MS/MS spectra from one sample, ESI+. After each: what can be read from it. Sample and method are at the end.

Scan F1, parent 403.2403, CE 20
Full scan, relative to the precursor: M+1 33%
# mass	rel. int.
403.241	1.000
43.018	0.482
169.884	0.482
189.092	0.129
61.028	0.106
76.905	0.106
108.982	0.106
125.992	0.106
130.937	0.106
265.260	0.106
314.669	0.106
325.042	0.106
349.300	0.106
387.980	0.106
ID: By mass alone: 61.028 C2H5O2+, 43.018 C2H3O+. No confident formula. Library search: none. tR 1571 s.

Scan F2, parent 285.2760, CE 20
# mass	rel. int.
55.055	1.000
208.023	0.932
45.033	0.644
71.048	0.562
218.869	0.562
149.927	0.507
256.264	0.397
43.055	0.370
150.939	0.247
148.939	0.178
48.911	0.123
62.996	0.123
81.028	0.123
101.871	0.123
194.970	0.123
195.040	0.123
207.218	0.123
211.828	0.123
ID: By mass alone: 55.055 C4H7+, 45.033 C2H5O+, 43.055 C3H7+. No confident formula. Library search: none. tR 1571 s.

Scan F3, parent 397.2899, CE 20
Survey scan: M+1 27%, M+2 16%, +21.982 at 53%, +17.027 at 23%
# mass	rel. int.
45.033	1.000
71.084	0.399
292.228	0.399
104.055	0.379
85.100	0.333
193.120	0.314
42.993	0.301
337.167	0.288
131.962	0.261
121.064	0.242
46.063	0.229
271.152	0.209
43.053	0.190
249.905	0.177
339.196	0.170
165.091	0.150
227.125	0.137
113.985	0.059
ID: By mass alone: 85.100 C6H13+, 71.084 C5H11+, 46.063 C2H8N+, 45.033 C2H5O+, 43.053 C3H7+. No confident formula. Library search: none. tR 1571 s.

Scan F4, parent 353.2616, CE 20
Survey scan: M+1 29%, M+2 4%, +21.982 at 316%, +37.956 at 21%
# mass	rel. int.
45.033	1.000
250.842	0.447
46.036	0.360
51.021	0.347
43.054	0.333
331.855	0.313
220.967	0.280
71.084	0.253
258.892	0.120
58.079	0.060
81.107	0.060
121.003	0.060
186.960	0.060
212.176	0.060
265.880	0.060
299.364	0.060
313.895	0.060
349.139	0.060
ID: By mass alone: 71.084 C5H11+, 45.033 C2H5O+, 43.054 C3H7+. No confident formula. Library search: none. tR 1578 s.

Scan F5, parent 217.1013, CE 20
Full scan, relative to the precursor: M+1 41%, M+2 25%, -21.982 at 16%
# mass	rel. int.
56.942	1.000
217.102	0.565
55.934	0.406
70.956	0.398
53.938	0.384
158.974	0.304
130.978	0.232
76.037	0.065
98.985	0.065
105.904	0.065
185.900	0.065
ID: Likely inorganic or metal-containing ion. tR 1574 s.

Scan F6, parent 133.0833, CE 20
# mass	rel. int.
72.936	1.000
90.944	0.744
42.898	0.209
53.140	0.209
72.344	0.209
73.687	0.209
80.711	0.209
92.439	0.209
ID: Best ion formula, uncertain: C6H13O3+. A better scan would help confirm this. Some main peaks are unassigned, so the spectrum may be mixed. tR 1575 s.

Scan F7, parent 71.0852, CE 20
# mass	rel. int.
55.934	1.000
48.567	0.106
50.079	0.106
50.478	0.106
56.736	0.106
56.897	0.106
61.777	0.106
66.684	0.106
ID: Best ion formula, uncertain: C5H11+. Some main peaks are unassigned, so the spectrum may be mixed. tR 1578 s.

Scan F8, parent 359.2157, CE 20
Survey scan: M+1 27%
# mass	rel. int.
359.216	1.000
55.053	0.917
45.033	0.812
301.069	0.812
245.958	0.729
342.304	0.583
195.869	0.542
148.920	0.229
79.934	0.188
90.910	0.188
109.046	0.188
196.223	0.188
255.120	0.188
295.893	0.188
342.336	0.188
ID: By mass alone: 55.053 C4H7+, 45.033 C2H5O+. No confident formula. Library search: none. tR 1577 s.

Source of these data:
Species: Homo sapiens
Instrument: Bruker TIMS tof MS
Extract: FASP filtrate
Material: urine
Run details: factor: Metabolite peak Area; sample source: Urine; chromatography: Reversed phase; Bruker Intensity Solo 1.8 C18-2 (2.1 × 100 mm 1.8 μm 90 Å)
Title: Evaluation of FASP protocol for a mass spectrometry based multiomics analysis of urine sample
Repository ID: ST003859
